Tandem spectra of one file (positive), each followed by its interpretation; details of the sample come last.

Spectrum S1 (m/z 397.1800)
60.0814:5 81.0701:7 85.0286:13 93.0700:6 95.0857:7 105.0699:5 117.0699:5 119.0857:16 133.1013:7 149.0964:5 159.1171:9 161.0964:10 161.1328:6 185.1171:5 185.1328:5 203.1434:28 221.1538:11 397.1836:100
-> Low-mass fragments fit 161.1328 C12H17+, 159.1171 C12H15+, 119.0857 C9H11+, 117.0699 C9H9+, 105.0699 C8H9+, 95.0857 C7H11+, 93.0700 C7H9+, 85.0286 C4H5O2+, 81.0701 C6H9+, 60.0814 C3H10N+. Often a marker: 85.0286 (the acylcarnitine marker); isomers are possible. Retention 177 s.

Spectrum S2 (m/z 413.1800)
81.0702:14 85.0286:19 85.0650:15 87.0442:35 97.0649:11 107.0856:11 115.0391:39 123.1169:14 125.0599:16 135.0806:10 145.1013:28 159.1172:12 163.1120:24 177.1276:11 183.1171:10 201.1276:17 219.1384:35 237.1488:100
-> Best ion formula, uncertain: C20H29O9+. Retention 178 s.
Peak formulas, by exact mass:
81.0702 = C6H9+
85.0286 = C4H5O2+
85.0650 = C5H9O+
87.0442 = C4H7O2+
97.0649 = C6H9O+
107.0856 = C8H11+
115.0391 = C5H7O3+
123.1169 = C9H15+
125.0599 = C7H9O2+
135.0806 = C9H11O+
145.1013 = C11H13+
159.1172 = C12H15+
163.1120 = C11H15O+
177.1276 = C12H17O+
183.1171 = C14H15+
201.1276 = C14H17O+
219.1384 = C14H19O2+
237.1488 = C14H21O3+

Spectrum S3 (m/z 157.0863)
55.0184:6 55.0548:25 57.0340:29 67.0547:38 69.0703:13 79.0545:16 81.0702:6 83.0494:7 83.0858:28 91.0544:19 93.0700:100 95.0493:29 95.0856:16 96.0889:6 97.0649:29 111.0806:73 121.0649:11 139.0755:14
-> Best ion formula, uncertain: C8H13O3+. A better scan would help confirm this. Retention 181 s.
Peak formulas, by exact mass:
55.0184 = C3H3O+
55.0548 = C4H7+
57.0340 = C3H5O+
67.0547 = C5H7+
69.0703 = C5H9+
79.0545 = C6H7+
81.0702 = C6H9+
83.0494 = C5H7O+
83.0858 = C6H11+
91.0544 = C7H7+
93.0700 = C7H9+
95.0493 = C6H7O+
95.0856 = C7H11+
97.0649 = C6H9O+
111.0806 = C7H11O+
121.0649 = C8H9O+
139.0755 = C8H11O2+

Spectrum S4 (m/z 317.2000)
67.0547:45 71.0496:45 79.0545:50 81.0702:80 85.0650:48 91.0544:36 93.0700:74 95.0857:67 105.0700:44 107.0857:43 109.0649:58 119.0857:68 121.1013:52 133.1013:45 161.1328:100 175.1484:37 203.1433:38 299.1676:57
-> Low-mass fragments fit 161.1328 C12H17+, 119.0857 C9H11+, 107.0857 C8H11+, 105.0700 C8H9+, 95.0857 C7H11+, 93.0700 C7H9+, 91.0544 C7H7+, 81.0702 C6H9+, 79.0545 C6H7+, 71.0496 C4H7O+, 67.0547 C5H7+. Often a marker: 91.0544 (benzyl or tropylium); isomers are possible. Ranked ion formulas (unconfirmed): C14H29N4O2S+, score 0.40. Retention 187 s.

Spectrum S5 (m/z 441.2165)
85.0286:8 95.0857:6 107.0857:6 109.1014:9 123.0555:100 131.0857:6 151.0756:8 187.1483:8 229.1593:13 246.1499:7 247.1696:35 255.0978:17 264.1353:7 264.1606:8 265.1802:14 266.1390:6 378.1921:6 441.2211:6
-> Low-mass fragments fit 131.0857 C10H11+, 109.1014 C8H13+, 107.0857 C8H11+, 95.0857 C7H11+, 85.0286 C4H5O2+. Retention 188 s.

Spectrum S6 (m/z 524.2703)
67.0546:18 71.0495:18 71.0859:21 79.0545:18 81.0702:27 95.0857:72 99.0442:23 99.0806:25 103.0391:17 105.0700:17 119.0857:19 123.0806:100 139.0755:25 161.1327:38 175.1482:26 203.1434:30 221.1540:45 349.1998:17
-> Low-mass fragments fit 161.1327 C12H17+, 119.0857 C9H11+, 105.0700 C8H9+, 103.0391 C4H7O3+, 95.0857 C7H11+, 81.0702 C6H9+, 79.0545 C6H7+, 71.0859 C5H11+, 71.0495 C4H7O+, 67.0546 C5H7+. Ranked ion formulas (unconfirmed): C23H42NO12+, score 0.35; C27H42NO7S+, score 0.11. Retention 196 s.

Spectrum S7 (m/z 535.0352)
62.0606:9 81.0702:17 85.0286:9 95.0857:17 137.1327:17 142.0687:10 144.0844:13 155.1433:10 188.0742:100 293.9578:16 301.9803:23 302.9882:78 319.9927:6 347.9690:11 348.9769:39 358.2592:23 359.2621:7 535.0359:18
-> Low-mass fragments fit 137.1327 C10H17+, 95.0857 C7H11+, 85.0286 C4H5O2+, 81.0702 C6H9+, 62.0606 C2H8NO+. Retention 200 s.

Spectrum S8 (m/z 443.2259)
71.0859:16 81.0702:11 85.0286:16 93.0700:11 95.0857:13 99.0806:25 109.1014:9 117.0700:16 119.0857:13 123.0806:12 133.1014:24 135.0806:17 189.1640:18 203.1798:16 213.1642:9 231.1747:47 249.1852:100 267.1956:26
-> Mass differences fit C6H8O6 to 267.1956. Low-mass fragments fit 119.0857 C9H11+, 117.0700 C9H9+, 109.1014 C8H13+, 95.0857 C7H11+, 93.0700 C7H9+, 85.0286 C4H5O2+, 81.0702 C6H9+, 71.0859 C5H11+. Ranked ion formulas (unconfirmed): C22H35O9+, score 0.23; C26H35O4S+, score 0.09. Retention 207 s.

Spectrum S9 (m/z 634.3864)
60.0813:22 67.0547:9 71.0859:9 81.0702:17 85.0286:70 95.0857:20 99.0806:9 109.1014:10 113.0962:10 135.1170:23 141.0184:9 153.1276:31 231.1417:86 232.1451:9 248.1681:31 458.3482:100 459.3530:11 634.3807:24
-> Low-mass fragments fit 135.1170 C10H15+, 109.1014 C8H13+, 95.0857 C7H11+, 85.0286 C4H5O2+, 81.0702 C6H9+, 71.0859 C5H11+, 67.0547 C5H7+, 60.0813 C3H10N+. Often a marker: 85.0286 (the acylcarnitine marker); isomers are possible. Retention 213 s.

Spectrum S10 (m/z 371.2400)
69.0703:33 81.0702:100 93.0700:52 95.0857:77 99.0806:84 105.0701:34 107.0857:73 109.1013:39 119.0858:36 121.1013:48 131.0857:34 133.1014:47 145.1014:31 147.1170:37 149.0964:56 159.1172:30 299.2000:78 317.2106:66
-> Low-mass fragments fit 159.1172 C12H15+, 147.1170 C11H15+, 145.1014 C11H13+, 131.0857 C10H11+, 119.0858 C9H11+, 109.1013 C8H13+, 107.0857 C8H11+, 105.0701 C8H9+, 95.0857 C7H11+, 93.0700 C7H9+, 81.0702 C6H9+, 69.0703 C5H9+. Retention 222 s.

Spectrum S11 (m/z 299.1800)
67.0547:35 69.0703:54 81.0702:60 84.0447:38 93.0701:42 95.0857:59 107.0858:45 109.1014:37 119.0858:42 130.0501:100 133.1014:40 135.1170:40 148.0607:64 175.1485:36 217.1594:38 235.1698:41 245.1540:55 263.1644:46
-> Low-mass fragments fit 135.1170 C10H15+, 119.0858 C9H11+, 109.1014 C8H13+, 107.0858 C8H11+, 95.0857 C7H11+, 93.0701 C7H9+, 84.0447 C4H6NO+, 81.0702 C6H9+, 69.0703 C5H9+, 67.0547 C5H7+. Often a marker: 84.0447 (glutamate or glutamine fragment); isomers are possible. Retention 233 s.

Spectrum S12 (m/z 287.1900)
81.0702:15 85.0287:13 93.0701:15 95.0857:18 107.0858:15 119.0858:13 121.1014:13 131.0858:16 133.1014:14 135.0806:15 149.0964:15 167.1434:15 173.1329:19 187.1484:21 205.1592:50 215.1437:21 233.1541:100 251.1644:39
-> Low-mass fragments fit 107.0858 C8H11+, 95.0857 C7H11+, 93.0701 C7H9+, 85.0287 C4H5O2+, 81.0702 C6H9+. Retention 237 s.

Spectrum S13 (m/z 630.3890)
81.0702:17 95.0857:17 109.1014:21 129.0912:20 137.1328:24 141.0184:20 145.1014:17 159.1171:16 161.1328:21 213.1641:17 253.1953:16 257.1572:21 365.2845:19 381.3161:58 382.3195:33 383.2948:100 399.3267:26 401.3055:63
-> Low-mass fragments fit 161.1328 C12H17+, 159.1171 C12H15+, 145.1014 C11H13+, 137.1328 C10H17+, 109.1014 C8H13+, 95.0857 C7H11+, 81.0702 C6H9+. Retention 239 s.

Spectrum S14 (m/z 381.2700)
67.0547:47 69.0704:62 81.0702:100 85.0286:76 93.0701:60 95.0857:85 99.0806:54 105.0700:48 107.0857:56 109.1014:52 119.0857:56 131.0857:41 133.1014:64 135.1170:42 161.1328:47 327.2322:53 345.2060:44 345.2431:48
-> Low-mass fragments fit 161.1328 C12H17+, 135.1170 C10H15+, 131.0857 C10H11+, 119.0857 C9H11+, 109.1014 C8H13+, 107.0857 C8H11+, 105.0700 C8H9+, 95.0857 C7H11+, 93.0701 C7H9+, 85.0286 C4H5O2+, 81.0702 C6H9+, 69.0704 C5H9+, 67.0547 C5H7+. Retention 248 s.

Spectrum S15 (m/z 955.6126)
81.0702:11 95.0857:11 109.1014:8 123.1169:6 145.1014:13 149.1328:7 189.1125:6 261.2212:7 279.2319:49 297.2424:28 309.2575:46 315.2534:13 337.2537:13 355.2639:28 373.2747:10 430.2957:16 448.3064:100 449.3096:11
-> Low-mass fragments fit 149.1328 C11H17+, 145.1014 C11H13+, 123.1169 C9H15+, 109.1014 C8H13+, 95.0857 C7H11+, 81.0702 C6H9+. Retention 249 s.

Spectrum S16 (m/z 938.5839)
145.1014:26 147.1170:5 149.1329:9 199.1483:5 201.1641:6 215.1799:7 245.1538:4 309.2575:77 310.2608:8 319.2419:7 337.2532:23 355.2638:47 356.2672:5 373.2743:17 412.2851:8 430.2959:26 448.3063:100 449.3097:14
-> Low-mass fragments fit 149.1329 C11H17+, 145.1014 C11H13+. Retention 250 s.

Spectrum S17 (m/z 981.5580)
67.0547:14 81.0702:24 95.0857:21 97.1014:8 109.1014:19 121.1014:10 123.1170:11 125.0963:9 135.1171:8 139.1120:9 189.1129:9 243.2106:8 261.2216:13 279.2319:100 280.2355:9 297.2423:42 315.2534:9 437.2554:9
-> Best ion formula, uncertain: C48H85O20+. Another ion of the same compound would help confirm this. Retention 250 s.
Peak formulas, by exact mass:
67.0547 = C5H7+
81.0702 = C6H9+
95.0857 = C7H11+
97.1014 = C7H13+
109.1014 = C8H13+
123.1170 = C9H15+
125.0963 = C8H13O+
135.1171 = C10H15+
139.1120 = C9H15O+
189.1129 = C9H17O4+
243.2106 = C18H27+
261.2216 = C18H29O+
279.2319 = C18H31O2+
297.2423 = C18H33O3+
315.2534 = C18H35O4+
437.2554 = C24H37O7+

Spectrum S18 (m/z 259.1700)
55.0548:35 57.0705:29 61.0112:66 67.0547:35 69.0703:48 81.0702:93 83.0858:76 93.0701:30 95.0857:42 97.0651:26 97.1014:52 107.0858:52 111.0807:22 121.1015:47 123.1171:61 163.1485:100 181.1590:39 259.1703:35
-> Ranked ion formulas (unconfirmed): C17H23O2+, score 0.73. Assuming C17H23O2+: fragment formulas: 163.1485 C12H19+, 123.1171 C9H15+, 111.0807 C7H11O+, 107.0858 C8H11+, 97.1014 C7H13+, 97.0651 C6H9O+, 95.0857 C7H11+, 93.0701 C7H9+, 83.0858 C6H11+, 81.0702 C6H9+, 69.0703 C5H9+, 67.0547 C5H7+, 57.0705 C4H9+, 55.0548 C4H7+. Retention 251 s.

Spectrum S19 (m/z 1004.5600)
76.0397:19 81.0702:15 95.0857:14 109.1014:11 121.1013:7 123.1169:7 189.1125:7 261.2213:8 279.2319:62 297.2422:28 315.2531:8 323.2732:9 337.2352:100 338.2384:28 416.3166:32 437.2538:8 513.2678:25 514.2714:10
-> Low-mass fragments fit 123.1169 C9H15+, 109.1014 C8H13+, 95.0857 C7H11+, 81.0702 C6H9+, 76.0397 C2H6NO2+. Retention 256 s.

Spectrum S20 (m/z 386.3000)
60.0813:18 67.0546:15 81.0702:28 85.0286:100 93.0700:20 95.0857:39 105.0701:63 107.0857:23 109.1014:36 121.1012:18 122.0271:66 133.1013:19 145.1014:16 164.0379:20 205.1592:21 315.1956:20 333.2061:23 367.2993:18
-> Low-mass fragments fit 145.1014 C11H13+, 109.1014 C8H13+, 107.0857 C8H11+, 105.0701 C8H9+, 95.0857 C7H11+, 93.0700 C7H9+, 85.0286 C4H5O2+, 81.0702 C6H9+, 67.0546 C5H7+, 60.0813 C3H10N+. Often a marker: 85.0286 (the acylcarnitine marker); isomers are possible. Retention 267 s.

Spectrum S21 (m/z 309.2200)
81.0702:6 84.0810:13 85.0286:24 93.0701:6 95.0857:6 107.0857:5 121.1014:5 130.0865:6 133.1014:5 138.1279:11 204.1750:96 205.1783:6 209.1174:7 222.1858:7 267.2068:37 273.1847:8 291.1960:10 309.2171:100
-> Low-mass fragments fit 107.0857 C8H11+, 95.0857 C7H11+, 93.0701 C7H9+, 85.0286 C4H5O2+, 84.0810 C5H10N+, 81.0702 C6H9+. Retention 275 s.

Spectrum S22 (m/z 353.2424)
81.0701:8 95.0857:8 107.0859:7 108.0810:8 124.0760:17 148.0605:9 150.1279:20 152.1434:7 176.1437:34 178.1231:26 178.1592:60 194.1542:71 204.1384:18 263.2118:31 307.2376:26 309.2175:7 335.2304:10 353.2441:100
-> Best ion formula, uncertain: C19H33N2O4+. Retention 284 s.
Peak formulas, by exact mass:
81.0701 = C6H9+
95.0857 = C7H11+
107.0859 = C8H11+
108.0810 = C7H10N+
124.0760 = C7H10NO+
148.0605 = C5H10NO4+
150.1279 = C10H16N+
152.1434 = C10H18N+
176.1437 = C12H18N+
178.1231 = C11H16NO+
178.1592 = C12H20N+
194.1542 = C12H20NO+
204.1384 = C13H18NO+
263.2118 = C16H27N2O+
307.2376 = C18H31N2O2+
309.2175 = C17H29N2O3+
353.2441 = C19H33N2O4+ precursor

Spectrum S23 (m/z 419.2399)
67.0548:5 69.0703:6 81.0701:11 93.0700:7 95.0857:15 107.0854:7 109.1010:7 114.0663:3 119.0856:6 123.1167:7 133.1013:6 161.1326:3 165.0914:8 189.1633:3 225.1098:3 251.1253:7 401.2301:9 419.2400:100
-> Mass differences fit H2O to 401.2301. Ranked ion formulas (unconfirmed): C19H35N2O8+, score 0.51; C22H36NaO6+, score 0.23. The first would be C19H34N2O8 as [M+H]+. Assuming C19H35N2O8+: assigned ions: 401.2301 C19H33N2O7+, 251.1253 C9H19N2O6+, 225.1098 C7H17N2O6+, 189.1633 C14H21+, 165.0914 C10H13O2+, 161.1326 C12H17+, 123.1167 C9H15+, 119.0856 C9H11+, 109.1010 C8H13+, 107.0854 C8H11+, 95.0857 C7H11+, 93.0700 C7H9+, 81.0701 C6H9+, 69.0703 C5H9+, 67.0548 C5H7+. Retention 287 s.

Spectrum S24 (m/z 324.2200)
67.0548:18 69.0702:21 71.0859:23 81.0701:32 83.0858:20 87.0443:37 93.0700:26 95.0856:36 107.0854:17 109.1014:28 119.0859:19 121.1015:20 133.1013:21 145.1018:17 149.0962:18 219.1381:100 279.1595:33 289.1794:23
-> Low-mass fragments fit 145.1018 C11H13+, 119.0859 C9H11+, 109.1014 C8H13+, 107.0854 C8H11+, 95.0856 C7H11+, 93.0700 C7H9+, 87.0443 C4H7O2+, 83.0858 C6H11+, 81.0701 C6H9+, 71.0859 C5H11+, 69.0702 C5H9+, 67.0548 C5H7+. Retention 288 s.

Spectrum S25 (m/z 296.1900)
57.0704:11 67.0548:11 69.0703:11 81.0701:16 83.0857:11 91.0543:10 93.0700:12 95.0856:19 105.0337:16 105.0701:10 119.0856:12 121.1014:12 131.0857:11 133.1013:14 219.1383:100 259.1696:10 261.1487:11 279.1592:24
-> Low-mass fragments fit 131.0857 C10H11+, 119.0856 C9H11+, 105.0701 C8H9+, 95.0856 C7H11+, 93.0700 C7H9+, 91.0543 C7H7+, 83.0857 C6H11+, 81.0701 C6H9+, 69.0703 C5H9+, 67.0548 C5H7+, 57.0704 C4H9+. Retention 288 s.

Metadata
Source: Homo sapiens
Instrument: Q Exactive
Study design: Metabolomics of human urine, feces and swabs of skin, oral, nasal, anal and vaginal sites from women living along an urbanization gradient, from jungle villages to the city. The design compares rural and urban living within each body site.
Extract: methanol
Method: C18 positive ESI, Q Exactive
Material: urine
Clinical group: healthy
Title: Amerindians UrbanizationGradient
MassIVE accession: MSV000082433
